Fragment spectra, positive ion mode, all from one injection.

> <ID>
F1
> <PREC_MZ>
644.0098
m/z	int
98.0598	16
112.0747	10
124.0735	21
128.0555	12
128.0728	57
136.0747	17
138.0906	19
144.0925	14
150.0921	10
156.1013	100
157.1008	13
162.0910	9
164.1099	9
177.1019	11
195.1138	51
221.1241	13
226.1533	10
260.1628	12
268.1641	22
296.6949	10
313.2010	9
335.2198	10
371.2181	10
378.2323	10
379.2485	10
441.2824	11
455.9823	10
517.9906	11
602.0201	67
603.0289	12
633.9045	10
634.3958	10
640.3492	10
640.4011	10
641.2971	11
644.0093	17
By mass alone: 157.1008 C12H13+, 150.0921 C9H12NO+. No formula scored well. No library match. Observed at 3.3 min.

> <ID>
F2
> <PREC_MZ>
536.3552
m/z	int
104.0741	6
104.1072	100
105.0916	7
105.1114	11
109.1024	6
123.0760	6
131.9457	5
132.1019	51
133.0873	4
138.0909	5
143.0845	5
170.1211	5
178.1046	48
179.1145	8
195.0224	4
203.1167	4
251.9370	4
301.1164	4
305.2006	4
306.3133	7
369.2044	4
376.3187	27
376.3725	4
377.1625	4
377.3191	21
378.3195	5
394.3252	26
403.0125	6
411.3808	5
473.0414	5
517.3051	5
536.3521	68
By mass alone: 132.1019 C6H14NO2+, 105.0916 C5H13O2+, 104.1072 C5H14NO+. Often a marker: 104.1072 (choline); isomers are possible. No formula scored well. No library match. Observed at 5.6 min.

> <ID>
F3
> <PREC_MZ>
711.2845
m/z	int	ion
173.0780	7	C6H14NaO4+
199.0936	4	C8H16NaO4+
287.1105	3	C11H20NaO7+
311.1250	3	C17H20NaO4+
323.1617	4	C19H24NaO3+
341.1146	3
367.1309	7
393.1494	7
455.8281	3
477.2037	3
496.9590	3
539.2059	5
565.2301	5	C28H37O12+ loss of C4H11NaO4
622.0229	5
644.0156	3
671.3292	4
711.2855	100	precursor
Ion formula probably C32H48NaO16+. Observed at 5.5 min.

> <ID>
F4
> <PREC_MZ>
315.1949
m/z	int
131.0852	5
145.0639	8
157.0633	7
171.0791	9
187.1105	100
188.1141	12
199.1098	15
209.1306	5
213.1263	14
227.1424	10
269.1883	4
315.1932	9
Ion formula probably C20H27O3+. A better scan would help confirm this. Observed at 5.8 min.

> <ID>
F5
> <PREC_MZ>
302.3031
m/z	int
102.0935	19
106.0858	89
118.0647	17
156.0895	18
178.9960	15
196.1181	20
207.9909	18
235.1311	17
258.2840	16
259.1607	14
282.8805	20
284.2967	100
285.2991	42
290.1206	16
By mass alone: 106.0858 C4H12NO2+. No formula scored well. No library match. Observed at 5.5 min.

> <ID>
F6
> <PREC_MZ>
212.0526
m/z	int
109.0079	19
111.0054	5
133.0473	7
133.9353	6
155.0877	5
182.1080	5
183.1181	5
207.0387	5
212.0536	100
Ion formula probably C13H10NS+. A better scan would help confirm this. Observed at 5.9 min.

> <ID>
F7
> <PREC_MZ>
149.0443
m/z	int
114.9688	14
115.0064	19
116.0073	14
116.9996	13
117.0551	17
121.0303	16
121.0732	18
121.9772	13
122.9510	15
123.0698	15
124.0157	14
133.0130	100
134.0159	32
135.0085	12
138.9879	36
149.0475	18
Ion formula probably C5H9O5+. Much of the strong signal is not assigned to this ion. Observed at 3.1 min.

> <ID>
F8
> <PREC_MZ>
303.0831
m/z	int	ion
133.0255	5	C6H6NaO2+ loss of C8H10O4
135.0452	6
141.0918	7	C8H13O2+ loss of C6H3NaO4
149.0233	100	C8H5O3+ loss of C6H11NaO3
150.0288	12
152.0257	7
160.1327	6
176.0254	5
207.0567	7
212.2360	7
215.1252	6
219.0868	9
229.0145	6
246.9385	6
268.9620	5
Ion formula probably C14H16NaO6+. A better scan would help confirm this. Observed at 4.7 min.

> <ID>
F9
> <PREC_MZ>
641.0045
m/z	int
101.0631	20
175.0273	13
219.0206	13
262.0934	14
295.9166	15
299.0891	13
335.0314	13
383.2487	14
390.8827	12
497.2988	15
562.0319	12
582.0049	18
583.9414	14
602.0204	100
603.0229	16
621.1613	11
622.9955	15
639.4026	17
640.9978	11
Mass differences fit H2O to 622.9955. No formula scored well. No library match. Observed at 4.1 min.

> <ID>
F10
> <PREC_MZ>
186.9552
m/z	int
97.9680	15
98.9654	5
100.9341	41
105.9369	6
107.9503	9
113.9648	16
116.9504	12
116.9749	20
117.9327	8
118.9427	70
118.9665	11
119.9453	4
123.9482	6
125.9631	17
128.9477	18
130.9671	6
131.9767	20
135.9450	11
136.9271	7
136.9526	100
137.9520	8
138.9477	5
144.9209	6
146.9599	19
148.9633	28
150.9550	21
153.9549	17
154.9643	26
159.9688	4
Reads as inorganic or metal-containing ion. Observed at 1.0 min.

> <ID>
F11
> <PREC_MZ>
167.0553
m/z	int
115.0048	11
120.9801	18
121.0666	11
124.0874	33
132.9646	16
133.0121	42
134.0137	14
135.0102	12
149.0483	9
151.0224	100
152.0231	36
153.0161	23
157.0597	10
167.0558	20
Ion formula probably C5H11O6+. A better scan would help confirm this. Much of the strong signal is not assigned to this ion. Observed at 3.1 min.

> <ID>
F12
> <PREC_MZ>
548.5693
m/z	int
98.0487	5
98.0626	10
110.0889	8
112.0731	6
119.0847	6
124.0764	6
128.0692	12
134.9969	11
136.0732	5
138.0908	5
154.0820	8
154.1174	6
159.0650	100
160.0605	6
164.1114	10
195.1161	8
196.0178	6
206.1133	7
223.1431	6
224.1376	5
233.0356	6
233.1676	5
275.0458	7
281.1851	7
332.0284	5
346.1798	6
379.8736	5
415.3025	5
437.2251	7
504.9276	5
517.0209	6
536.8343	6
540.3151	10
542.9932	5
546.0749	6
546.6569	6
By mass alone: 160.0605 C6H10NO4+, 124.0764 C7H10NO+. No formula scored well. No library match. Observed at 3.2 min.

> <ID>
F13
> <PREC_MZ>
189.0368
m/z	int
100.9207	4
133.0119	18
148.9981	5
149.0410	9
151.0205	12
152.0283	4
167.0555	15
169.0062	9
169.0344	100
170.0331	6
Ion formula probably C5H10NaO6+. This ion alone may not settle the call. Much of the strong signal is not assigned to this ion. Observed at 3.1 min.

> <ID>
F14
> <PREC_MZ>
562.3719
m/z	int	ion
104.1072	100	C5H14NO+
105.1112	5
132.1012	45	C6H14NO2+
178.1057	20
562.3719	90	precursor
[M+H]+ of C32H51NO7; a weak lead is LDGCC 22:6, CCC=CCC=CCC=CCC=CCC=CCC=CCCC(=O)OCC(O)COC(OCC[N+](C)(C)C)C(=O)[O-] or something close to it. A better scan would help confirm this. Observed at 5.9 min.
Candidates for C32H51NO7 [M+H]+, with the chance of each: LDGCC 22:6, CCC=CCC=CCC=CCC=CCC=CCC=CCCC(=O)OCC(O)COC(OCC[N+](C)(C)C)C(=O)[O-] (0.55) | other (0.45)

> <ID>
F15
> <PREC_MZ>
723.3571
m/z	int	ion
116.9182	3
157.1017	3	C12H13+
175.1449	2
192.0744	2
207.0680	2
221.1409	2
257.0839	2
259.0891	2
267.2235	3
291.0117	3	C11H8NaO8+
341.1733	2	C19H26NaO4+
347.0964	3
355.0200	3
361.1480	3	C14H26NaO9+
372.0096	2
491.1732	2	C19H32NaO13+
511.8579	3
561.2543	4
561.3113	23	C24H49O14+ loss of C11H7Na
562.3149	7
563.3054	2
578.9338	3
606.3810	2
620.8951	2
622.0082	3
723.3589	100	precursor
Ion formula probably C35H56NaO14+. Observed at 5.5 min.

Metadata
Organism listed for the study: Coral
MS platform: Q Exactive
Project: Coral Organelles
Keywords: Coral, non-targted metabolomics
MassIVE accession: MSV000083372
